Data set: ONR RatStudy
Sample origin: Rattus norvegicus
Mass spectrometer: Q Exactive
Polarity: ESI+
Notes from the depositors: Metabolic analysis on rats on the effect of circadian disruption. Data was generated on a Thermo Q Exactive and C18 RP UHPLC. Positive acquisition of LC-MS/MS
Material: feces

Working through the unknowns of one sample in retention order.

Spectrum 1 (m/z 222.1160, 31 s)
84.0809 233 C5H10N+
86.0602 261 C4H8NO+
101.0598 383 C5H9O2+
105.0370 315 C4H9OS+
123.0917 298
138.0915 460 C8H12NO+ loss of CH8O2S
149.0236 415
156.1022 415 C8H14NO2+ loss of CH6OS
163.0617 654
222.1151 999 C9H20NO3S+ (precursor)
Identity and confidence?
Ion C9H20NO3S+, likely [M+H]+ of C9H19NO3S; structure open. This scan alone may not settle the call. Confidence 0.91.

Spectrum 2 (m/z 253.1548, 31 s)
55.0548 109 C4H7+
101.0599 235 C5H9O2+
136.0759 119 C8H10NO+
153.1023 241 C8H13N2O+
182.0812 136 C9H12NO3+ loss of C4H9N
209.1290 114 C11H17N2O2+ loss of C2H4O
223.9869 147
236.1286 189 C13H18NO3+ loss of NH3
241.9977 147
253.1548 999 C13H21N2O3+ (precursor)
Annotation?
[M+H]+ of C13H20N2O3; best candidate, uncertain: NCCCCNC(Cc1ccc(O)cc1)C(=O)O. Confidence 0.66.
Possible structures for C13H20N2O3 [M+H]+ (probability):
  NCCCCNC(Cc1ccc(O)cc1)C(=O)O (66%)
  not listed (34%)

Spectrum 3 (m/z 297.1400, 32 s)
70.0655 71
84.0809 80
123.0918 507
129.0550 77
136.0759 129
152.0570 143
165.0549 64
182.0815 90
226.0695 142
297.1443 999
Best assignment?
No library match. No formula scored well. Low-mass fragments fit 123.0918 C7H11N2+, 84.0809 C5H10N+, 70.0655 C4H8N+.

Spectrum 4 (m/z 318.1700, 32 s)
72.0812 485 C4H10N+
86.0966 999 C5H12N+
143.1182 202
144.1023 104 C7H14NO2+
148.0605 119 C5H10NO4+
157.1339 300
171.1492 152
173.0920 116
185.1650 330
213.1597 125
Best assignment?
Tentative composition C18H24NO4+. This scan alone may not settle the call. Confidence 0.71.

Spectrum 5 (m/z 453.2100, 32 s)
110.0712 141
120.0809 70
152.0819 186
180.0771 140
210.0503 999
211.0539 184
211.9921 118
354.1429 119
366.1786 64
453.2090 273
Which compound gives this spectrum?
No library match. No formula scored well. Low-mass fragments fit 120.0809 C8H10N+.

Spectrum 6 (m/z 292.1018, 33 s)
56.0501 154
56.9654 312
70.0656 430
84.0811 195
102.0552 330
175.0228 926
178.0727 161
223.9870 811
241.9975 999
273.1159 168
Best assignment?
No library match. No formula scored well. Low-mass fragments fit 102.0552 C4H8NO2+, 84.0811 C5H10N+, 70.0656 C4H8N+, 56.0501 C3H6N+.

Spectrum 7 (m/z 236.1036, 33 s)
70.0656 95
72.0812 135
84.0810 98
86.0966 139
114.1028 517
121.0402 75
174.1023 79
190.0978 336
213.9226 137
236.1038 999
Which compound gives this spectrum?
The ion is C11H14N3O3+. This scan alone may not settle the call.

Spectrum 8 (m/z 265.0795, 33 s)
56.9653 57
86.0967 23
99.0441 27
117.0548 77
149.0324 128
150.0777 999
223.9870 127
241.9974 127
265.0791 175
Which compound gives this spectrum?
The ion is C10H14N2NaO5+. This scan alone may not settle the call.
